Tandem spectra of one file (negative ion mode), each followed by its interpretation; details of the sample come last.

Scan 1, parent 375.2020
59.0137   100 (C2H3O2-)
80.2363   14
87.0087   22 (C3H3O3-)
94.2070   13
130.5178   11
311.5385   13
Call: The ion is C18H31O8-. Estimated probability 0.97. The spectrum may be mixed. Eluted at 951 s. Collision energy 30.

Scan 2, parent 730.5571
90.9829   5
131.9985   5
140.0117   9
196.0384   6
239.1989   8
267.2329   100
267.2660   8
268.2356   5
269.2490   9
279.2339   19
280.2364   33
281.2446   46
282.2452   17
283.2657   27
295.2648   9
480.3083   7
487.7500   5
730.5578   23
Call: Best ion formula, uncertain: C41H79NO7P-. The selected precursor is its M+2 isotope peak. The spectrum may be mixed. Eluted at 931 s. Collision energy 30.

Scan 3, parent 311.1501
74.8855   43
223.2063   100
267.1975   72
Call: Best ion formula, uncertain: C16H23O6-. Another ion of the same compound would help confirm this. The spectrum may be mixed. Eluted at 943 s. Collision energy 30.

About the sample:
Organism: Caenorhabditis elegans
Acquired on: Thermo Orbitrap ID-X Tribrid
Preparation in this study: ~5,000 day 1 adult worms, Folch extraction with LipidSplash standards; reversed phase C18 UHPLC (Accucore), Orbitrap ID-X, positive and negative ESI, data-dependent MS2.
Medium: NGM plates with OP50, 51 mM NaCl
Time: day 1 adult
Genotype: wild type
Method: negative mode lipidomics, C18
Material: whole worms (day 1 adults)
Dataset: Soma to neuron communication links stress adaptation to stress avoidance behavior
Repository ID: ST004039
